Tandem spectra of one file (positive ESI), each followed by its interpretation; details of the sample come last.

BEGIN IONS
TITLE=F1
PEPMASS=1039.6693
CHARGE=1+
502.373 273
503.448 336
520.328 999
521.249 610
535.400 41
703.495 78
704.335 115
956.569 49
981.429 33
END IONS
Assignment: Tentative composition C52H101N2O14P2+. Another ion of the same compound would help confirm this. Much of the strong signal is not assigned to this ion. RT 80.5 min. Energy setting: 35.

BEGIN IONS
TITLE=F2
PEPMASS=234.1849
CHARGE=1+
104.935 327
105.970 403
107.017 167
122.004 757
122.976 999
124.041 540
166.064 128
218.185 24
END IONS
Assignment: Composition C15H24NO+; not identified further. A better scan would help confirm this. Much of the strong signal is not assigned to this ion. RT 80.5 min. Energy setting: 35.

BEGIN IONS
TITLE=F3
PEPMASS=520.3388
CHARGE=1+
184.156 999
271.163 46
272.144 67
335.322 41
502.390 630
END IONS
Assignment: Tentative composition C26H51NO7P+. A better scan would help confirm this. Much of the strong signal is not assigned to this ion. RT 80.2 min. Energy setting: 35.

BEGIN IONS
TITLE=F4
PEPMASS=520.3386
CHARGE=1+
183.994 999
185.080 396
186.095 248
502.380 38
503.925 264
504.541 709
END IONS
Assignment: Composition C26H51NO7P+; not identified further. A better scan would help confirm this. RT 80.3 min. Energy setting: 35.

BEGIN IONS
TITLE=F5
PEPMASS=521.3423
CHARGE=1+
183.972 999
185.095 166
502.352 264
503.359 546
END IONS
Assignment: Tentative composition C26H51NO7P+. The selected precursor is its M+1 isotope peak. RT 80.8 min. Energy setting: 35.

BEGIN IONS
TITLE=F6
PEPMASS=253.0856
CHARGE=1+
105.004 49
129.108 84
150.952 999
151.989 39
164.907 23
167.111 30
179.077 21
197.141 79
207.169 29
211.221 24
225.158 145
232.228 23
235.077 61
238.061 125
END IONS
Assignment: Tentative composition C16H13O3+. A better scan would help confirm this. Much of the strong signal is not assigned to this ion. RT 80.5 min. Energy setting: 35.

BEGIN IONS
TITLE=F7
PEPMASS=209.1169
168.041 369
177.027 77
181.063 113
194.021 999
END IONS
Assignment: Composition C12H17O3+; not identified further. A better scan would help confirm this. Much of the strong signal is not assigned to this ion. RT 80.0 min. Energy setting: 35.

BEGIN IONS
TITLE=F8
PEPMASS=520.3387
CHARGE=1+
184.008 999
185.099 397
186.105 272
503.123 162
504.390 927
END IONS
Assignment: Composition C26H51NO7P+; not identified further. A better scan would help confirm this. Much of the strong signal is not assigned to this ion. RT 80.3 min. Energy setting: 35.

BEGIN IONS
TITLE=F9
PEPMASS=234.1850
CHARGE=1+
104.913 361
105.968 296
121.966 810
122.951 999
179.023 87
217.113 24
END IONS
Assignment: Tentative composition C15H24NO+. Much of the strong signal is not assigned to this ion. RT 80.2 min. Energy setting: 35.

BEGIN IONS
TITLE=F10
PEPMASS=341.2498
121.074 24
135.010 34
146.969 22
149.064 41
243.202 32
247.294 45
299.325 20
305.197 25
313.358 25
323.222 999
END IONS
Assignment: Tentative composition C20H37O2S+. A better scan would help confirm this. Much of the strong signal is not assigned to this ion. RT 80.3 min. Energy setting: 35.

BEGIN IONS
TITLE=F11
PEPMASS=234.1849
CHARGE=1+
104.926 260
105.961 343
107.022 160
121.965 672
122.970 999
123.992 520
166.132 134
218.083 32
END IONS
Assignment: Tentative composition C15H24NO+. Much of the strong signal is not assigned to this ion. RT 80.6 min. Energy setting: 35.

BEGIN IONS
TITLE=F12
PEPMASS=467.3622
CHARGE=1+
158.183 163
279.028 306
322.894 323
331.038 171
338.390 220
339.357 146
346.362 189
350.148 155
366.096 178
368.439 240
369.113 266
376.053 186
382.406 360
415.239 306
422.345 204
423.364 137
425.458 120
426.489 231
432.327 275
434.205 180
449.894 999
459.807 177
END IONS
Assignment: Tentative composition C30H47N2O2+. A better scan would help confirm this. Much of the strong signal is not assigned to this ion. RT 80.3 min. Energy setting: 35.

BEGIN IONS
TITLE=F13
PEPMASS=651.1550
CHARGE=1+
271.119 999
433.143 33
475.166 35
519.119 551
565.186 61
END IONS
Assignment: Composition C29H31O17+; not identified further. A better scan would help confirm this. RT 80.0 min. Energy setting: 35.

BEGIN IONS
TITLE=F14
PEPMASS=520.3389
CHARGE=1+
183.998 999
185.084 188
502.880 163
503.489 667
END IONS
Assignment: Tentative composition C26H51NO7P+. A better scan would help confirm this. Much of the strong signal is not assigned to this ion. RT 80.2 min. Energy setting: 35.

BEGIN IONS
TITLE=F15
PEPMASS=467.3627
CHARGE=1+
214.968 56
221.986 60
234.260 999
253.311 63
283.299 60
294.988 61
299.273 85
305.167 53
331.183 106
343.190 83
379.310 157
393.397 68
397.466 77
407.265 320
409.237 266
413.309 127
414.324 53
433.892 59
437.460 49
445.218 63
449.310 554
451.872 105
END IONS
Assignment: Tentative composition C30H47N2O2+. A better scan would help confirm this. Much of the strong signal is not assigned to this ion. RT 80.3 min. Energy setting: 35.

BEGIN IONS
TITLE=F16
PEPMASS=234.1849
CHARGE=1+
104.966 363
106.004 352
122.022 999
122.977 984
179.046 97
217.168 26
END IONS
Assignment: Composition C15H24NO+; not identified further. A better scan would help confirm this. Much of the strong signal is not assigned to this ion. RT 80.2 min. Energy setting: 35.

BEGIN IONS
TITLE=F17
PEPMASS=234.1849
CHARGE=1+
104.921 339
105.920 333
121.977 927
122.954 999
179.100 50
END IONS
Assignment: Tentative composition C15H24NO+. Much of the strong signal is not assigned to this ion. RT 80.8 min. Energy setting: 35.

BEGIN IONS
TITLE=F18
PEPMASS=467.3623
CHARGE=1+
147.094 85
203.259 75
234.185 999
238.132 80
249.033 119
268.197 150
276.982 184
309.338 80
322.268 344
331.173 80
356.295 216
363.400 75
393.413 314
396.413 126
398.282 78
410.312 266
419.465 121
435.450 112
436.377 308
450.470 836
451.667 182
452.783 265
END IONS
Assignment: Tentative composition C30H47N2O2+. A better scan would help confirm this. Much of the strong signal is not assigned to this ion. RT 80.4 min. Energy setting: 35.

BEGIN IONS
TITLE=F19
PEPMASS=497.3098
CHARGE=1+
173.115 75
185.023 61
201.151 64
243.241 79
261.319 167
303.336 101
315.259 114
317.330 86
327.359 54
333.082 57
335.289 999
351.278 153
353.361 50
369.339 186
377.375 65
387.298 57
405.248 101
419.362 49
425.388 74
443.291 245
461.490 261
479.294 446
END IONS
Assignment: Tentative composition C27H45O8+. A better scan would help confirm this. Much of the strong signal is not assigned to this ion. RT 80.8 min. Energy setting: 35.

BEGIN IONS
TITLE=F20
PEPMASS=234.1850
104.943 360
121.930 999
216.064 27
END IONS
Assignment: Composition C15H24NO+; not identified further. A better scan would help confirm this. Much of the strong signal is not assigned to this ion. RT 80.1 min. Energy setting: 35.

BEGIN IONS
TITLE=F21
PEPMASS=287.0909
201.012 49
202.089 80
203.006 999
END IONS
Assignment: Composition C16H15O5+; not identified further. A better scan would help confirm this. Much of the strong signal is not assigned to this ion. RT 80.2 min. Energy setting: 35.

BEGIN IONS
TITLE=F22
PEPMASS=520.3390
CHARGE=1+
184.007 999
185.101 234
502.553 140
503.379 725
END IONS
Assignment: Tentatively the lipid LPC 18:2 (C26H51NO7P, [M]+). Much of the strong signal is not assigned to this ion. RT 80.2 min. Energy setting: 35.

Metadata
Listed for the study as a whole: Petroselinum crispum, blank sample
Instrument: LTQ-FT (Thermo Fisher Scientific)
Sample metadata: treatment: greenhouse grown, 34S labeled; organism: Petroselinum crispum; cultivar: Paramount; tissue: shoot
Title: LC-MS analysis of parsley
Accession: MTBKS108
